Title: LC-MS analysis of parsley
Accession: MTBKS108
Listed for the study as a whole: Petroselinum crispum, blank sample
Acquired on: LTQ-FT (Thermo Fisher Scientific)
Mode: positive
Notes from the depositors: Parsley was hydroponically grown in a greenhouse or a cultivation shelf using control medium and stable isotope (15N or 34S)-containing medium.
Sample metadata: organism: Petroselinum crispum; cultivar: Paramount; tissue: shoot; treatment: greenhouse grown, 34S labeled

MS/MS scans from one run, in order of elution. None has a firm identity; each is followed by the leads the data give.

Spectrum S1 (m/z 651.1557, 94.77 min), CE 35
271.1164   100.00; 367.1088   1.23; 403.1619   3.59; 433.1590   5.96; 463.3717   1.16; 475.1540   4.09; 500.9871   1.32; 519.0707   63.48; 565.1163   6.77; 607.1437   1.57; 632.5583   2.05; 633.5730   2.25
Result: Candidate ion formulas, none certain: C37H26F3N2O4S+ (85% of fragment height).

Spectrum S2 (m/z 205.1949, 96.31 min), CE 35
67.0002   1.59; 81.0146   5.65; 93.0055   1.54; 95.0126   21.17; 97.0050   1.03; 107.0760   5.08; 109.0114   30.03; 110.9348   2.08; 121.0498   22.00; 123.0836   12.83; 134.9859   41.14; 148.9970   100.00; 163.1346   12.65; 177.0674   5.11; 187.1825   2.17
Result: Unassigned. The spectrum may be mixed.

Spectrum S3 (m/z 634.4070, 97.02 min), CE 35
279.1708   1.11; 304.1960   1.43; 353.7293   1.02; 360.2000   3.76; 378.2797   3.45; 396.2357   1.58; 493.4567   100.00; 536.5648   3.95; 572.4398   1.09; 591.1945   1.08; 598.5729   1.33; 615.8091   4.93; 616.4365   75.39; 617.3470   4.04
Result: Best ion formula, uncertain: C32H61NO9P+. A better scan would help confirm this. Much of the strong signal is not assigned to this ion.

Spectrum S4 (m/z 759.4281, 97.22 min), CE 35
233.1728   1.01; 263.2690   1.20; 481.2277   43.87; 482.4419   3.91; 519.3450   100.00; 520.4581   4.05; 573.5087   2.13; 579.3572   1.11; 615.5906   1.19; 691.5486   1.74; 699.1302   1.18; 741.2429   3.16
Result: Best ion formula, uncertain: C40H64NaO12+. (p = 0.89).
Peak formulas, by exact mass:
  519.3450 C32H48NaO4+
Possible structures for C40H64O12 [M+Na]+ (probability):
  Nonactin, CC1CC2CCC(O2)C(C)C(=O)OC(C)CC2CCC(O2)C(C)C(=O)OC(C)CC2CCC(O2)C(C)C(=O)OC(C)CC2CCC(O2)C(C)C(=O)O1: 0.07
  DDHR, CC1=CC=CC=CC=CC=CCC2CC(O)CC(O)(CC(O)CC(O)CC(O)CC(O)CC(O)CC(O)CC(O)C=CC(C)C(C(C)C)OC1=O)O2: 0.05
  something else: 0.88

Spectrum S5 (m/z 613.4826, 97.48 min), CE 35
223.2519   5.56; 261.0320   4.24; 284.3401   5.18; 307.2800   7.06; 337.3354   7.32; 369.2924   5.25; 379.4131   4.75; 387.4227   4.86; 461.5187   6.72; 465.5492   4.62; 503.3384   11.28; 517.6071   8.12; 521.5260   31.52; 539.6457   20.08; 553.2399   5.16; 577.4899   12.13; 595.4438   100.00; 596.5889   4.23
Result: Best ion formula, uncertain: C39H65O5+. Another ion of the same compound would help confirm this. Much of the strong signal is not assigned to this ion. The spectrum may be mixed.

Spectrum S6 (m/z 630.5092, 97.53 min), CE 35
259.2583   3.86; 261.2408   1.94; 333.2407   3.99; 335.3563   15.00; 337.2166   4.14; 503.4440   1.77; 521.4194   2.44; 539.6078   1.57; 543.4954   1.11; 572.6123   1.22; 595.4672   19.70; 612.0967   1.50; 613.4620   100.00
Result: Best ion formula, uncertain: C39H68NO5+. A better scan would help confirm this. Much of the strong signal is not assigned to this ion.

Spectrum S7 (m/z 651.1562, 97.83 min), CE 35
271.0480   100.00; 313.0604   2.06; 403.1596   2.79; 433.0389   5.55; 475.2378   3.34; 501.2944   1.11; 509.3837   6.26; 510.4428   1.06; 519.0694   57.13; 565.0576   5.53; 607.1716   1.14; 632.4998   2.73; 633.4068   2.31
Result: Ion formula C29H31O17+; adduct and structure open. A better scan would help confirm this. Much of the strong signal is not assigned to this ion.

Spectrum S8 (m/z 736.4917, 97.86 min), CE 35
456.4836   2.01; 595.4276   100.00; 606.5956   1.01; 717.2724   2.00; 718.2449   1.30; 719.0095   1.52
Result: Candidate ion formulas, none certain: C41H71NO8P+ (70% of fragment height). Top candidate: [M+H]+ of C41H70NO8P. The spectrum may be mixed.
